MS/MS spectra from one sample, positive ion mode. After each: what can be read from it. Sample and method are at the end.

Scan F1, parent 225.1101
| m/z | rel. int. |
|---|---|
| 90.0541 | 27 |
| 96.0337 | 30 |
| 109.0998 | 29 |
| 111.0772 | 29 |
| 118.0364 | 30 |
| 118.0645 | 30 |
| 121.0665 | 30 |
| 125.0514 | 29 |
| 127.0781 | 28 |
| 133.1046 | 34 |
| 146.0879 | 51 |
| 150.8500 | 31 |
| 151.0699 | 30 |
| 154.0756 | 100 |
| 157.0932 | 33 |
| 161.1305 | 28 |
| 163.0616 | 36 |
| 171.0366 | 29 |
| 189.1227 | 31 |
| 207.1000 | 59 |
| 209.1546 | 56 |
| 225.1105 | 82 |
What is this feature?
Tentative composition C10H18NaO4+. Some main peaks are unassigned, so the spectrum may be mixed. Retention time: 1.1 min.

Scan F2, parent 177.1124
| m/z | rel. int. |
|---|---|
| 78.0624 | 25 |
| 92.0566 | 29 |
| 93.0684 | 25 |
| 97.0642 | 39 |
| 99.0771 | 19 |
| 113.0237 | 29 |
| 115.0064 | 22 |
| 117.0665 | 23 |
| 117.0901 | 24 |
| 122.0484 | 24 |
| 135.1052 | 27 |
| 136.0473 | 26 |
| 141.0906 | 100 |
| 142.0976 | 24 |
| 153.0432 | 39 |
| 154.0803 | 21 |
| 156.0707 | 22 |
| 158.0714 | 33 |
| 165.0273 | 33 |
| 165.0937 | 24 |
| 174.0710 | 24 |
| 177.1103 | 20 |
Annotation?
Ion C8H17O4+, likely [M+H]+ of C8H16O4; structure open. Some main peaks are unassigned, so the spectrum may be mixed. Retention time: 1.2 min.

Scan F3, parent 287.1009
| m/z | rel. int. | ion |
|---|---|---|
| 102.0937 | 11 |  |
| 105.0359 | 12 |  |
| 113.0639 | 10 |  |
| 115.0853 | 10 |  |
| 139.0503 | 10 | C6H7N2O2+ |
| 151.0405 | 9 |  |
| 154.0750 | 100 |  |
| 157.0841 | 29 |  |
| 158.0915 | 10 |  |
| 172.0860 | 10 | C10H13NaO+• |
| 174.1078 | 11 |  |
| 175.1139 | 9 |  |
| 179.1062 | 12 | C11H15O2+ |
| 191.0836 | 13 |  |
| 199.1024 | 10 |  |
| 204.1069 | 11 |  |
| 212.0761 | 9 |  |
| 220.1211 | 11 | C12H16N2O2+• |
| 222.1225 | 10 |  |
| 269.1177 | 10 |  |
| 285.2782 | 12 |  |
| 287.0994 | 24 | C13H16N2NaO4+ precursor |
Annotation?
Ion C13H16N2NaO4+, likely [M+Na]+ of C13H16N2O4; structure open. This ion alone may not settle the call. (p = 0.72). Retention time: 1.1 min.

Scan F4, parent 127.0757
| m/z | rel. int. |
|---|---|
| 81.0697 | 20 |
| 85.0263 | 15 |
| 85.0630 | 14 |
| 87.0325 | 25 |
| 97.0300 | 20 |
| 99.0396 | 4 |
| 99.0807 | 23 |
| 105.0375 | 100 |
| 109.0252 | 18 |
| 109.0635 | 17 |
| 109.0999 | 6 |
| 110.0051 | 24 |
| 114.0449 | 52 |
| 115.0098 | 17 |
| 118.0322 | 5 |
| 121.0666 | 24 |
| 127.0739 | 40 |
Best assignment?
Ion C7H11O2+, likely [M+H]+ of C7H10O2; structure open. Some main peaks are unassigned, so the spectrum may be mixed. Retention time: 1.0 min.

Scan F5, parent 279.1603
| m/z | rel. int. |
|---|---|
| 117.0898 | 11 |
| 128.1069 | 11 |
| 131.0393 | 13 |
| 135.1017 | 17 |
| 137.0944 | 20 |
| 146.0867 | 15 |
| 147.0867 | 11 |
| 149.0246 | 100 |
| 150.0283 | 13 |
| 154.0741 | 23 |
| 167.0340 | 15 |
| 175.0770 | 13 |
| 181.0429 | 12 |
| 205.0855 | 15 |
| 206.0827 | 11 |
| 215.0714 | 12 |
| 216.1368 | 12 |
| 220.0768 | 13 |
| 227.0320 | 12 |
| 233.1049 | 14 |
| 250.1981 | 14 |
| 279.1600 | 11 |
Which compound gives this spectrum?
Ion formula C16H23O4+; adduct and structure open. This scan alone may not settle the call. Some main peaks are unassigned, so the spectrum may be mixed. Retention time: 1.1 min.

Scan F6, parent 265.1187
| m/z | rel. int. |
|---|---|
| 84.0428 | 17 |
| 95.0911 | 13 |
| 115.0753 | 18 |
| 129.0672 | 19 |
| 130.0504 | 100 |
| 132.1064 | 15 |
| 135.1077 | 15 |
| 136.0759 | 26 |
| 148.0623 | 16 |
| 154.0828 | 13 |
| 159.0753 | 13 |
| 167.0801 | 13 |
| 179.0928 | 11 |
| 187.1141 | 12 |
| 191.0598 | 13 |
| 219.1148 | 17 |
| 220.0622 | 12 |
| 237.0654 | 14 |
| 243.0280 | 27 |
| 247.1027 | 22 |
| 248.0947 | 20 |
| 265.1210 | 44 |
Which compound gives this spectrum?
Tentative composition C13H17N2O4+. This scan alone may not settle the call. Retention time: 1.1 min.

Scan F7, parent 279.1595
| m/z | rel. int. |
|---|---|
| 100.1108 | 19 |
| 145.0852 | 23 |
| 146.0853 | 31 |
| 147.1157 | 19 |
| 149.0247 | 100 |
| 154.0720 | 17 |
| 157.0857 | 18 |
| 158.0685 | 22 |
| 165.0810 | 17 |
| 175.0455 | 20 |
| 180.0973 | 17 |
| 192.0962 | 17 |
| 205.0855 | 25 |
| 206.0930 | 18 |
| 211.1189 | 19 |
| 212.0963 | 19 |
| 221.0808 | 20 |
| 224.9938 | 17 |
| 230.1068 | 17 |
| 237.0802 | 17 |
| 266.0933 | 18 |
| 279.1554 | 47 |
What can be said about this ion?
Ion C16H23O4+, likely [M+H]+ of C16H22O4; structure open. Some main peaks are unassigned, so the spectrum may be mixed. Retention time: 1.0 min.

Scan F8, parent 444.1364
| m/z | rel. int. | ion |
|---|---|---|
| 81.0334 | 63 | C5H5O+ |
| 96.0453 | 55 | C5H6NO+ |
| 127.0510 | 100 | C5H7N2O2+ |
| 157.0839 | 45 |  |
| 178.0513 | 45 |  |
| 179.1087 | 50 |  |
| 183.0948 | 48 |  |
| 196.0563 | 56 | C4H10N3O6+ |
| 199.1022 | 45 |  |
| 211.1274 | 39 |  |
| 217.1198 | 43 | C12H15N3O+• |
| 220.0678 | 39 | C5H10N5O5+ |
| 233.0896 | 43 |  |
| 236.0918 | 43 |  |
| 240.0918 | 38 |  |
| 265.1328 | 89 |  |
| 296.0725 | 59 | C8H14N3O9+ |
| 309.1376 | 45 |  |
| 309.1683 | 50 |  |
| 311.1009 | 54 |  |
| 320.0959 | 41 |  |
| 357.1660 | 39 |  |
Annotation?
Tentative composition C16H22N5O10+. (p = 0.57). Retention time: 1.1 min.
Candidates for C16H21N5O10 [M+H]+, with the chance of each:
  0.49 Cc1cn(C2CC(N=[N+]=[N-])C(COC3OC(C(=O)O)C(O)C(O)C3O)O2)c(=O)[nH]c1=O
  0.51 not listed

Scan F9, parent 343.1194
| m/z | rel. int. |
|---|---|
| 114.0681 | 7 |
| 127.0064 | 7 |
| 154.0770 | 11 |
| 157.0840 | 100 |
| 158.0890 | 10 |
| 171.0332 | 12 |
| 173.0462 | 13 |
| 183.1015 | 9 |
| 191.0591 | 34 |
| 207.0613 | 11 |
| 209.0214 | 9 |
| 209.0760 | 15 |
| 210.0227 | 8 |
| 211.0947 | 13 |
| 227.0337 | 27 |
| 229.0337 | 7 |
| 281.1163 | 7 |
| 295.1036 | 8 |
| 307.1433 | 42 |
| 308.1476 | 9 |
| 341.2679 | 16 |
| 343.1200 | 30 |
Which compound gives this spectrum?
Mass differences fit HCl to 307.1433. Retention time: 1.1 min.

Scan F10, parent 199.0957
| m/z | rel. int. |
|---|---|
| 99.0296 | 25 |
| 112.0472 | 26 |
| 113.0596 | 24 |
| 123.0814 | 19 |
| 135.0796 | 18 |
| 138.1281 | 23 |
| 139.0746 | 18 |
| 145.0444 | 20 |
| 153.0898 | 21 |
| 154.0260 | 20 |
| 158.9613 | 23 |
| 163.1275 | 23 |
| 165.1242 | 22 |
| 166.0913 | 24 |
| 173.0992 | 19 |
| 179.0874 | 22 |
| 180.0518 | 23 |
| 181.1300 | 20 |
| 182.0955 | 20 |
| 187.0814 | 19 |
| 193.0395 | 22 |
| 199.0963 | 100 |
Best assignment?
Tentative composition C10H15O4+. This scan alone may not settle the call. Some main peaks are unassigned, so the spectrum may be mixed. Retention time: 1.1 min.

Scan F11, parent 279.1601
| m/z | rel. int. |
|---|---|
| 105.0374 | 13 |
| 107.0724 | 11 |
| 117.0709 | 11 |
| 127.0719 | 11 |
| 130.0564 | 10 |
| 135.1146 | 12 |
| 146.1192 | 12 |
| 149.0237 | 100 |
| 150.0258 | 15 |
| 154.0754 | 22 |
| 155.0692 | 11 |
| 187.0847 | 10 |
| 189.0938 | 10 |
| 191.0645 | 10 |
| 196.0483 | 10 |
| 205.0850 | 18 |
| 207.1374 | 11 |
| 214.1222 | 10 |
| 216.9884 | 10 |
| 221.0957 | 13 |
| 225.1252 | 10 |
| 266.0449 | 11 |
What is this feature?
Ion C16H23O4+, likely [M+H]+ of C16H22O4; structure open. Retention time: 1.0 min.

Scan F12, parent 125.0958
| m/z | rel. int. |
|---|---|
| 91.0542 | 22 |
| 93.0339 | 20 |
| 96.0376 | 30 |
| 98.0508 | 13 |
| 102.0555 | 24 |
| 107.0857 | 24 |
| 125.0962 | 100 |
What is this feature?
Tentative composition C8H13O+. This scan alone may not settle the call. Retention time: 1.2 min.

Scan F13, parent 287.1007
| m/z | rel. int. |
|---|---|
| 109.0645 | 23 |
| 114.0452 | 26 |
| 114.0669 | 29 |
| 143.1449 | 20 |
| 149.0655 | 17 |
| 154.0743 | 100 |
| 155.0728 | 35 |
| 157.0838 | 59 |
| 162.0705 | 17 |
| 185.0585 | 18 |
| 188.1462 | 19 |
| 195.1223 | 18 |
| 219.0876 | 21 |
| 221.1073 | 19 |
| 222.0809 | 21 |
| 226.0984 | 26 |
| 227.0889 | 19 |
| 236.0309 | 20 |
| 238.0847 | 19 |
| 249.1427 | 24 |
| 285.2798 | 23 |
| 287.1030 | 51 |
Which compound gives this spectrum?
Ranked ion formulas (unconfirmed): C13H14F3N2O2+ (score 0.08, explains 63%). Retention time: 1.2 min.

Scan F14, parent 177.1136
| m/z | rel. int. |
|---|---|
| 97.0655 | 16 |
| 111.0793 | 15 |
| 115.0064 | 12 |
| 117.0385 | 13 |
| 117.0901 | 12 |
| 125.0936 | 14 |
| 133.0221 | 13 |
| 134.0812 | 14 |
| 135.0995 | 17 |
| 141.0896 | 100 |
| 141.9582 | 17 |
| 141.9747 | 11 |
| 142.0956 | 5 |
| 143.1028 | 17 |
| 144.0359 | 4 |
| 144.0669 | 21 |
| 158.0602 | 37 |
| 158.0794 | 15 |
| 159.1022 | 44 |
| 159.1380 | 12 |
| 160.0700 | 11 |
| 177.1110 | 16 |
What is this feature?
Ion formula C8H17O4+; adduct and structure open. This scan alone may not settle the call. Retention time: 1.1 min.

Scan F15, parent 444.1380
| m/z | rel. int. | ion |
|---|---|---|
| 81.0344 | 57 | C5H5O+ |
| 98.9188 | 29 |  |
| 127.0492 | 100 |  |
| 132.0813 | 34 | C9H10N+ |
| 157.0793 | 54 |  |
| 169.1309 | 30 |  |
| 175.0804 | 33 |  |
| 213.1125 | 31 |  |
| 219.0722 | 34 | C6H11N4O5+ |
| 241.0694 | 35 |  |
| 245.0707 | 31 |  |
| 256.1352 | 28 |  |
| 257.0619 | 32 | C6H13N2O9+ |
| 267.1211 | 31 |  |
| 268.1032 | 50 |  |
| 292.0873 | 28 | C8H14N5O7+ |
| 303.1140 | 32 |  |
| 305.9888 | 28 |  |
| 309.1685 | 29 |  |
| 311.1084 | 51 | C10H19N2O9+ |
| 327.0836 | 37 | C13H15N2O8+ |
| 367.6529 | 38 |  |
Best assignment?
[M+H]+ of C16H21N5O10; a weak lead is Cc1cn(C2CC(N=[N+]=[N-])C(COC3OC(C(=O)O)C(O)C(O)C3O)O2)c(=O)[nH]c1=O or something close to it. (p = 0.69). Retention time: 1.1 min.

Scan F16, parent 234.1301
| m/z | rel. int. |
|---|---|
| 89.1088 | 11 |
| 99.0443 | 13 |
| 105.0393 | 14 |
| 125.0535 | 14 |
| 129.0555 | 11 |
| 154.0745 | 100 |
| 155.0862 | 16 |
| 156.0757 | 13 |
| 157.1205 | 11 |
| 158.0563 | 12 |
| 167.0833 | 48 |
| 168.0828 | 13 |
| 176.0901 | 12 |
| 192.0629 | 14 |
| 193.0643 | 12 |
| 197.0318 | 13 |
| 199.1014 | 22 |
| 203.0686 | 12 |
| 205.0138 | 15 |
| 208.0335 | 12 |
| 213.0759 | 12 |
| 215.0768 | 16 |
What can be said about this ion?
Low-mass fragments fit 155.0862 C12H11+. Retention time: 1.1 min.

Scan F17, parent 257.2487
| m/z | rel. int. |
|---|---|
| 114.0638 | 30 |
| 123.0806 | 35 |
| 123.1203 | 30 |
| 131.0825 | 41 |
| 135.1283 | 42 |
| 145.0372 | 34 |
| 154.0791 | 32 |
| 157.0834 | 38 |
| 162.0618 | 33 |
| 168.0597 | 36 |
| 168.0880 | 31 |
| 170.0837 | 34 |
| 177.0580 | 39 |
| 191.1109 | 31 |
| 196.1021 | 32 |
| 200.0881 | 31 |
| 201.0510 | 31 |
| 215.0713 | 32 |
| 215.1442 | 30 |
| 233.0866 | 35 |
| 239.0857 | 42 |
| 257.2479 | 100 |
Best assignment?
Tentative composition C16H33O2+. This scan alone may not settle the call. Some main peaks are unassigned, so the spectrum may be mixed. Retention time: 1.1 min.

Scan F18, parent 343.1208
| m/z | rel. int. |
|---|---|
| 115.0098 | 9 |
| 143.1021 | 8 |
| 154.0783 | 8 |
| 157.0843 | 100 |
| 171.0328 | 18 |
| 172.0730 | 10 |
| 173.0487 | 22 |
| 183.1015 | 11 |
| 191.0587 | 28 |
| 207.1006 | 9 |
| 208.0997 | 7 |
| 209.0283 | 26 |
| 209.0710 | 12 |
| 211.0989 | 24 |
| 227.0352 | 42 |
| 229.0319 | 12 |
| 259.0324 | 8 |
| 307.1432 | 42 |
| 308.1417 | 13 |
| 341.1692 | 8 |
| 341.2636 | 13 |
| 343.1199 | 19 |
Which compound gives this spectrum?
Mass differences fit HCl to 307.1432. Retention time: 1.2 min.

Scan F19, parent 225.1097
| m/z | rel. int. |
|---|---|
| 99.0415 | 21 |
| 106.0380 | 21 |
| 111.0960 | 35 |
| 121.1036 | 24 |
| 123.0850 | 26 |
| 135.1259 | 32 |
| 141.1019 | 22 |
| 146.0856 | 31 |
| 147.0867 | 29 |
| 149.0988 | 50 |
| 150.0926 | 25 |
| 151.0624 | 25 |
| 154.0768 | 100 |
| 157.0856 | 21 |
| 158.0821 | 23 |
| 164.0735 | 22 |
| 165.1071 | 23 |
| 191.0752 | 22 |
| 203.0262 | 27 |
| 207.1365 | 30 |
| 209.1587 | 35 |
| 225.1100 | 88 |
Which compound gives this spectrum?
Low-mass fragments fit 158.0821 C7H12NO3+. Retention time: 1.1 min.

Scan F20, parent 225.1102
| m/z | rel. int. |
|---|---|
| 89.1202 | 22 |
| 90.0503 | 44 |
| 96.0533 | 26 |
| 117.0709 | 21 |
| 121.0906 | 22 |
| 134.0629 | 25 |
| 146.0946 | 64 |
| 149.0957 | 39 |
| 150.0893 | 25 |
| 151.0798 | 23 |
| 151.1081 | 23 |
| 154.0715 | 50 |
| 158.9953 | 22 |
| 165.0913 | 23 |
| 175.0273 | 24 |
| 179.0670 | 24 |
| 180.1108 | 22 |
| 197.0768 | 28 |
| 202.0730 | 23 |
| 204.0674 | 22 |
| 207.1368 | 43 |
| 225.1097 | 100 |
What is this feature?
Tentative composition C10H18NaO4+. The call may need more than this one scan. Retention time: 1.0 min.

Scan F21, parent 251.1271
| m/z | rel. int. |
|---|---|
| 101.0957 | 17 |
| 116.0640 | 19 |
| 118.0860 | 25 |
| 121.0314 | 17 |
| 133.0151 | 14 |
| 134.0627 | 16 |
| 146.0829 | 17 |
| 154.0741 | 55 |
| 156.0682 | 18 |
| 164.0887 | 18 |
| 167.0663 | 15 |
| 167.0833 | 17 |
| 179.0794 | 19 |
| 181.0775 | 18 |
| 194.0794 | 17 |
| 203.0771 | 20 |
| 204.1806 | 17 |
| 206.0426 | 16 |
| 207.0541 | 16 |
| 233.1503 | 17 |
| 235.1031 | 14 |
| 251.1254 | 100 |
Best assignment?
Tentative composition C12H20NaO4+. This scan alone may not settle the call. Some main peaks are unassigned, so the spectrum may be mixed. Retention time: 1.1 min.

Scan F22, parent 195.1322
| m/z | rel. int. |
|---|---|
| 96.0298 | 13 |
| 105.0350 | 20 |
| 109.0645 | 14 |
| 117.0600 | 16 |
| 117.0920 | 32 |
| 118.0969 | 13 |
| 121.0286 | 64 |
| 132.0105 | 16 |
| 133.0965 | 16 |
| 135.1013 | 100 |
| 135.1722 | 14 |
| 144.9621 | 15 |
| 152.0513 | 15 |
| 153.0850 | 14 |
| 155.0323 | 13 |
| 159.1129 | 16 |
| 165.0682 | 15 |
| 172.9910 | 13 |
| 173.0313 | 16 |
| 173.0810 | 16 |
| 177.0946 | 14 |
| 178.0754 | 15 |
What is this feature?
Mass differences fit C3H6 to 153.0850. Low-mass fragments fit 135.1013 C6H15O3+, 133.0965 C5H13N2O2+. Retention time: 1.0 min.

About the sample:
Listed for the study as a whole: Homo sapiens, environmental samples
Instrument: maXis
Study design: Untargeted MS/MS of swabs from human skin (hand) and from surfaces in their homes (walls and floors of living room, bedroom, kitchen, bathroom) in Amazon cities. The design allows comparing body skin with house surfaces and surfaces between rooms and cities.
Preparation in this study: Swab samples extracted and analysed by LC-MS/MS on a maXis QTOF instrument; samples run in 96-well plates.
Material: house floor surface
Data set: Amazon skin and environmental samples
Tags: Amazon, skin, environment
Repository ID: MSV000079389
